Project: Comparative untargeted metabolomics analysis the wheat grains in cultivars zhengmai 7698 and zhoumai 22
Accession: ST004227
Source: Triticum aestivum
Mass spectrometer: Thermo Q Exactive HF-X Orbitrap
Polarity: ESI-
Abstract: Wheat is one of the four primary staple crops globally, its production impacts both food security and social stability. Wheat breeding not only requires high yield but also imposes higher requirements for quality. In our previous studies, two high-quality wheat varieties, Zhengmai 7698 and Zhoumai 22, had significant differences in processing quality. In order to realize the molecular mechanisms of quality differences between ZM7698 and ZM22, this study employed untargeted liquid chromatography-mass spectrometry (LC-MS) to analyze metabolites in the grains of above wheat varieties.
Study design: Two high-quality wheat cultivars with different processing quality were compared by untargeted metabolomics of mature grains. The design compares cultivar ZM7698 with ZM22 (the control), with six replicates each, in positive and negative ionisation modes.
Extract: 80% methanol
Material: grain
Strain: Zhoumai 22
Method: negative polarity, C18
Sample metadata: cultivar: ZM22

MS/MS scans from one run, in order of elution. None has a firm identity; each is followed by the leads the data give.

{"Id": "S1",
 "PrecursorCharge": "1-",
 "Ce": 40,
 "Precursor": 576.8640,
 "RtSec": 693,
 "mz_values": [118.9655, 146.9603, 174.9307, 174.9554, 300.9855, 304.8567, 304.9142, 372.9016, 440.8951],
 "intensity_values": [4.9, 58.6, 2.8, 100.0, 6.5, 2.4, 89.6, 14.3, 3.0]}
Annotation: Reads as inorganic or metal-containing ion. Estimated probability 0.80.

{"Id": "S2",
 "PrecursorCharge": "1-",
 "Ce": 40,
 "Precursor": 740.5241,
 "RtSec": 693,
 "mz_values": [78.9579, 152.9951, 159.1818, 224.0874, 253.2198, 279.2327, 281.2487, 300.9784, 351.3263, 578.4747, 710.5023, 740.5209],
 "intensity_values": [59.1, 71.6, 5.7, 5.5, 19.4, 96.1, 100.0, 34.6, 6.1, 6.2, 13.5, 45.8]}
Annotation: Ion formula C41H75NO8P-; adduct and structure open.

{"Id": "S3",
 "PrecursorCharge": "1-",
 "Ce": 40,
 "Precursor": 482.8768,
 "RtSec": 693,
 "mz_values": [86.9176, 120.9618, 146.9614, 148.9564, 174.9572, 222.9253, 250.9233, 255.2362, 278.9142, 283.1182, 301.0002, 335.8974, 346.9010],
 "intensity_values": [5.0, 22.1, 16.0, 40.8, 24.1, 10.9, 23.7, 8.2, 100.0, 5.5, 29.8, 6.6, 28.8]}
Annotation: Reads as inorganic or metal-containing ion. Estimated probability 0.80.

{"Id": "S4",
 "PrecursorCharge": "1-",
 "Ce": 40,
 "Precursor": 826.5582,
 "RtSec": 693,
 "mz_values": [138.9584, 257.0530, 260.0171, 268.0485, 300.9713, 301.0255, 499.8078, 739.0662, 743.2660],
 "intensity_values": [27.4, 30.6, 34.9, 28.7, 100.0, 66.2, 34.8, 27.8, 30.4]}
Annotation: Tentative composition C45H81NO10P-. This scan alone may not settle the call. Much of the strong signal is not assigned to this ion.

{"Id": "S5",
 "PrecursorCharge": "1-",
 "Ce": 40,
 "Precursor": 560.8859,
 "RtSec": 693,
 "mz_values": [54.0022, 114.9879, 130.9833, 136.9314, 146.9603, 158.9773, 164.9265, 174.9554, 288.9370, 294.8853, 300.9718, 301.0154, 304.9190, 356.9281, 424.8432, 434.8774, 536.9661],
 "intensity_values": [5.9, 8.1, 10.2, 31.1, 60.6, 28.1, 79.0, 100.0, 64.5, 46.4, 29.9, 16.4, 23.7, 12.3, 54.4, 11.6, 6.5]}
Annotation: Reads as inorganic or metal-containing ion. Estimated probability 0.80. The spectrum may be mixed.

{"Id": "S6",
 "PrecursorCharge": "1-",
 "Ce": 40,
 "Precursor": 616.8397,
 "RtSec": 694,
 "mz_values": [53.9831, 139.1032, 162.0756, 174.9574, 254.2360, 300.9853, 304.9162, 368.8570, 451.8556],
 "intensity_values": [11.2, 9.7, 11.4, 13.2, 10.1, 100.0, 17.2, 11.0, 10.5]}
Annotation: Reads as inorganic or metal-containing ion. Estimated probability 0.65.

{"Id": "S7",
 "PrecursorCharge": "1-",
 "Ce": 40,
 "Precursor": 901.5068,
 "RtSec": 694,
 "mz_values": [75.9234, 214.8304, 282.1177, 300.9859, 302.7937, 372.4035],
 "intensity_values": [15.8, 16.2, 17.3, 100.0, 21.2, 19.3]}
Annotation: Tentative composition C46H78O15P-. Another ion of the same compound would help confirm this.

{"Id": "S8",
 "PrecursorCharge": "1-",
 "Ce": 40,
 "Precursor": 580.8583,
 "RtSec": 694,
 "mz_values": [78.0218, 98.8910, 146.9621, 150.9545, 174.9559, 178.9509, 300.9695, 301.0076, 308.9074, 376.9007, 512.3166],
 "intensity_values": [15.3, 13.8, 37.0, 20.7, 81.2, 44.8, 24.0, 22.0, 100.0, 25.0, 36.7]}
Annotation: Reads as inorganic or metal-containing ion. Estimated probability 0.80. The spectrum may be mixed.

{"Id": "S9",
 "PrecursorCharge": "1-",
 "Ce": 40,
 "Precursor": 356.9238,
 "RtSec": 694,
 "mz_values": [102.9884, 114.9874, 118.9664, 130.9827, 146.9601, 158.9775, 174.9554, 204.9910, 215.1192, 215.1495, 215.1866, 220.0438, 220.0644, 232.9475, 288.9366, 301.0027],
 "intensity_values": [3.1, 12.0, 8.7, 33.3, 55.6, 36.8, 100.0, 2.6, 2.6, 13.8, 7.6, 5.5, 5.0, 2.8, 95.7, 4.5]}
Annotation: Reads as inorganic or metal-containing ion. Estimated probability 0.80.

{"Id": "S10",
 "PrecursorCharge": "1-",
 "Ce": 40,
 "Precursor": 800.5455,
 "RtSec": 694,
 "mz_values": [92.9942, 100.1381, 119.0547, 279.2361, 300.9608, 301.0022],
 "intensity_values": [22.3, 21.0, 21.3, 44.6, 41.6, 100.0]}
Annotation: Ion formula C43H79NO10P-; adduct and structure open. This scan alone may not settle the call.

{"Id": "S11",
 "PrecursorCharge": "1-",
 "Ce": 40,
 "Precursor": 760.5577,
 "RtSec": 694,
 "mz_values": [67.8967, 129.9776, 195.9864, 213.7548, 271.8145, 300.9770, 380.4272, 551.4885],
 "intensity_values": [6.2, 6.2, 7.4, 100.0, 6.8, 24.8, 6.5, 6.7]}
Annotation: Tentative composition C41H78NO11-. This scan alone may not settle the call. Much of the strong signal is not assigned to this ion.

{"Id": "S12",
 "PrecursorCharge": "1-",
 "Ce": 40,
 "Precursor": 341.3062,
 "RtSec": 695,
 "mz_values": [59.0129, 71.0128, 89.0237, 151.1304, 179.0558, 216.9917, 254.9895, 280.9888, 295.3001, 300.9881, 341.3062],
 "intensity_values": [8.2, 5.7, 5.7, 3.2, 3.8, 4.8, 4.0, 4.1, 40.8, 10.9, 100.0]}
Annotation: Unassigned.

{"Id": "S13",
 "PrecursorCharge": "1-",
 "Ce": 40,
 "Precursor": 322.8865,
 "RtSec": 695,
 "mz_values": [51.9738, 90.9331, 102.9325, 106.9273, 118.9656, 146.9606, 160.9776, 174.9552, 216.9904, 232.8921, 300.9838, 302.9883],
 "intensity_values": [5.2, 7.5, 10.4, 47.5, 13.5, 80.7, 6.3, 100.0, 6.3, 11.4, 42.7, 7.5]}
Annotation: Reads as inorganic or metal-containing ion. Estimated probability 0.80.

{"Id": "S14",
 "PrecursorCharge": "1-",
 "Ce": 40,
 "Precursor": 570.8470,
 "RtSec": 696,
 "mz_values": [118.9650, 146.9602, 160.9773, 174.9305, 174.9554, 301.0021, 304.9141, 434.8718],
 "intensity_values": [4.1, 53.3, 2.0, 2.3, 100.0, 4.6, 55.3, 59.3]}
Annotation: Reads as inorganic or metal-containing ion. Estimated probability 0.80.

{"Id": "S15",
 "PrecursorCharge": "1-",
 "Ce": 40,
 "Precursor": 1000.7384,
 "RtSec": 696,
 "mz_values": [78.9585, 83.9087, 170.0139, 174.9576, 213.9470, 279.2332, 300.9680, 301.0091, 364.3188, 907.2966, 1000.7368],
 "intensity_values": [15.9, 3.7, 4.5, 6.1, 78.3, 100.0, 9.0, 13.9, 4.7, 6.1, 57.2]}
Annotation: Tentative composition C59H103NO9P-.

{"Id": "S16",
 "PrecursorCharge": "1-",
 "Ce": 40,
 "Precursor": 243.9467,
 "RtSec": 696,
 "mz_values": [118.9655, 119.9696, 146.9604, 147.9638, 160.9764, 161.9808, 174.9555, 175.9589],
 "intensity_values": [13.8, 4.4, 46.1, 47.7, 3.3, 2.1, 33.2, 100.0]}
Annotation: Reads as inorganic or metal-containing ion. Estimated probability 0.80.

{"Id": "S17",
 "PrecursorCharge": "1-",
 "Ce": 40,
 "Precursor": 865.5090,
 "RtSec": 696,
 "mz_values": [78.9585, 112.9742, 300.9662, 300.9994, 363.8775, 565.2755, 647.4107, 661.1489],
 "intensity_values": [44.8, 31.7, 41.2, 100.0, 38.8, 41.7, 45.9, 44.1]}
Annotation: Tentative composition C43H78O15P-.

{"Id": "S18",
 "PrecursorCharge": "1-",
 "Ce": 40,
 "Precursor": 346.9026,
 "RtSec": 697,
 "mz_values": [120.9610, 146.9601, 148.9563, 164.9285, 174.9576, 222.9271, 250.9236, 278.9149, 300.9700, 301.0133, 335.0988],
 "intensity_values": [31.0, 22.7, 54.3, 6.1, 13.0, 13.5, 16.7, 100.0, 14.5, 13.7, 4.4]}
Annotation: Reads as inorganic or metal-containing ion. Estimated probability 0.80.

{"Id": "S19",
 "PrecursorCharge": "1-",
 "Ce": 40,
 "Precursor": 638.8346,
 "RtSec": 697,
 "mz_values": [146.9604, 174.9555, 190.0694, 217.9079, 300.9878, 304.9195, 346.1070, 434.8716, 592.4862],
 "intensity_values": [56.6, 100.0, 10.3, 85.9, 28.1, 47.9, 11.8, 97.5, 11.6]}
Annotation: Reads as inorganic or metal-containing ion. Estimated probability 0.80.
